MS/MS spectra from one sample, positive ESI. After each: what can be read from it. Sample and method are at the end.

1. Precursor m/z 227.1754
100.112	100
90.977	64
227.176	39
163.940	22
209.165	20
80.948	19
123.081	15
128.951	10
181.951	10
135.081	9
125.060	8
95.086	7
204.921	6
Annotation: Ion formula probably C12H23N2O2+. Retention 19 s.
Peak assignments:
- 227.176 C12H23N2O2+ precursor
- 209.165 C12H21N2O+ (H2O lost)
- 135.081 C9H11O+ (C3H12N2O lost)
- 125.060 C7H9O2+ (C5H14N2 lost)
- 123.081 C8H11O+ (C4H12N2O lost)
- 100.112 C6H14N+ (C6H9NO2 lost)
- 95.086 C7H11+ (C5H12N2O2 lost)
Chance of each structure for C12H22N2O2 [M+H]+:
- 1,8-diazacyclotetradecane-2,7-dione, O=C1CCCCC(=O)NCCCCCCN1: 0.24
- something else: 0.76

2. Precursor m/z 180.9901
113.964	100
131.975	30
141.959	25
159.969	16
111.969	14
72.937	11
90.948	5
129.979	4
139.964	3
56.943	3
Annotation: Likely inorganic or metal-containing ion. Retention 21 s.

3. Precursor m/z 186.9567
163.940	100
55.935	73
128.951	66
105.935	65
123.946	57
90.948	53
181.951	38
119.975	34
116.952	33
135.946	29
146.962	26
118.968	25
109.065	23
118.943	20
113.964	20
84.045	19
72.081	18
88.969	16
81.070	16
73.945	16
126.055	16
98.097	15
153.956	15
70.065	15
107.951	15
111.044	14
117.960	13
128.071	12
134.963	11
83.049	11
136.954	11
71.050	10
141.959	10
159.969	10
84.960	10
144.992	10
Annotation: Likely inorganic or metal-containing ion. Retention 29 s.

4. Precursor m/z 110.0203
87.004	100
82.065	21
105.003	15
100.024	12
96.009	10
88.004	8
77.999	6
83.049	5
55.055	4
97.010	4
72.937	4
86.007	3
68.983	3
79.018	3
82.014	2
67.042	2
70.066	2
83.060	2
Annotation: Probably not a sample metabolite as such: magnesium adduct ion, MgC2H4N3O+. Retention 32 s.

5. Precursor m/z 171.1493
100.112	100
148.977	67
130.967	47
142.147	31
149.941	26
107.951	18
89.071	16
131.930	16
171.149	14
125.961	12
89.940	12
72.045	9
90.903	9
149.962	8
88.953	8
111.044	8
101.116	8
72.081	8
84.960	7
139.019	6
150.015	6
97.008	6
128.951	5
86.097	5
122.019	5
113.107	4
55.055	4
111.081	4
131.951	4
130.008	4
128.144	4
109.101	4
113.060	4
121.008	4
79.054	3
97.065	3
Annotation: Likely formula C9H18N2O ([M+H]+, ion C9H19N2O+). Some main peaks are unassigned, so the spectrum may be mixed. Retention 26 s.

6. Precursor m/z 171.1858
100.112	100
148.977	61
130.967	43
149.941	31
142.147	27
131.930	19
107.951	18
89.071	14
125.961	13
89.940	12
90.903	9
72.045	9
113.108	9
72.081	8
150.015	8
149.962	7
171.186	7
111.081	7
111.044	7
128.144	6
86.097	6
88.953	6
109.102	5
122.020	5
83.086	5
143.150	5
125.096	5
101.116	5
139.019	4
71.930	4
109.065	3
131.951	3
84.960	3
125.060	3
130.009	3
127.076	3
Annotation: Likely formula C10H22N2 ([M+H]+, ion C10H23N2+). Some main peaks are unassigned, so the spectrum may be mixed. Retention 34 s.

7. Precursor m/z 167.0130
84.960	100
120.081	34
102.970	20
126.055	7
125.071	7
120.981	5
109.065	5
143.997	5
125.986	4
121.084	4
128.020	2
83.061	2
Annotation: Probably not a sample metabolite as such: calcium adduct ion, CaC5H7N2O2+. Retention 30 s.

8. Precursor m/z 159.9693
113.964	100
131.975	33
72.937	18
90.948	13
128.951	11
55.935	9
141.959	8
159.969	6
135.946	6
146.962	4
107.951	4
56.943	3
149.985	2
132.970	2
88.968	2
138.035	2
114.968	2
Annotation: Likely inorganic or metal-containing ion. Retention 24 s.

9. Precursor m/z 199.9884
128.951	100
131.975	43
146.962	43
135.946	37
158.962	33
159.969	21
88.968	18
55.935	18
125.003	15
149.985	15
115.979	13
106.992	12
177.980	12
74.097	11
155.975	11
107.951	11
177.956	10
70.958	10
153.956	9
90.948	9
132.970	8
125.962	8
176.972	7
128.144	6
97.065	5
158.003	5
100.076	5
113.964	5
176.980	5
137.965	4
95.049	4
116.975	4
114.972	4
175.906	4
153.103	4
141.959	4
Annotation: Likely inorganic or metal-containing ion. Retention 37 s.

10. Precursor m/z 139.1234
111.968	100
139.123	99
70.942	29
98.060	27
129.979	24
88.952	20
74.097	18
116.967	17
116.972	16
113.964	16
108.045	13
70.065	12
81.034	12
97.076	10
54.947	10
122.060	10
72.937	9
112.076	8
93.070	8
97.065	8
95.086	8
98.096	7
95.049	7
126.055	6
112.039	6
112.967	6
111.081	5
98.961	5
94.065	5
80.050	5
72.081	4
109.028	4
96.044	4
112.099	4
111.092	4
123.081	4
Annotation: Ion formula probably C8H15N2+. The call may need more than this one scan. Some main peaks are unassigned, so the spectrum may be mixed. Retention 25 s.

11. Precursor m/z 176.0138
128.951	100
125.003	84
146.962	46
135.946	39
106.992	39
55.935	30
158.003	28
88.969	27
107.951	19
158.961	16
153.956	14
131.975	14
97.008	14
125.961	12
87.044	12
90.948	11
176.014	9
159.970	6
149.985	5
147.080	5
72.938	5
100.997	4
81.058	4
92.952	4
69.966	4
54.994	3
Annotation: Likely inorganic or metal-containing ion. This scan alone may not settle the call. Retention 34 s.

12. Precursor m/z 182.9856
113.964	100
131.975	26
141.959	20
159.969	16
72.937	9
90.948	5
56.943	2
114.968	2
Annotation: Likely inorganic or metal-containing ion. Retention 42 s.

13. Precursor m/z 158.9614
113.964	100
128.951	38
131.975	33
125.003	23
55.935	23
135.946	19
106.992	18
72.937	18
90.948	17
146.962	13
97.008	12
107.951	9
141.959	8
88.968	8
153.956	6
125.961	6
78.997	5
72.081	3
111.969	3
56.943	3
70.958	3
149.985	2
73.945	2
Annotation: Likely inorganic or metal-containing ion. Retention 45 s.

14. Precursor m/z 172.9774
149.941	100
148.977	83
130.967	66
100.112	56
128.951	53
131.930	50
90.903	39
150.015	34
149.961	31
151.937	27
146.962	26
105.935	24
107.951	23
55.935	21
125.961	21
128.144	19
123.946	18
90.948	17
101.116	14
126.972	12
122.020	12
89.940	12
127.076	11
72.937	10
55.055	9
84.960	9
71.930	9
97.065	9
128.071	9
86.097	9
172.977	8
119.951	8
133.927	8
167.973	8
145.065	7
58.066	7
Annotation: Likely inorganic or metal-containing ion. Retention 22 s.

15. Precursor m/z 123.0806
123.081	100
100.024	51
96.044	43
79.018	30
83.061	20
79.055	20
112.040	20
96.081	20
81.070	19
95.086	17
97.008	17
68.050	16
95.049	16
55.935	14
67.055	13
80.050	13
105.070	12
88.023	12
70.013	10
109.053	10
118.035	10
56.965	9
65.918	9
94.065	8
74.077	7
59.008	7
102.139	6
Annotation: Likely formula C8H10O ([M+H]+, ion C8H11O+). Retention 26 s.

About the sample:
Mass spectrometer: Q Exactive
Run type: blank
Title: Mono-Colonized GF Reporter Mice
Keywords: Germ-free, Mouse
Accession: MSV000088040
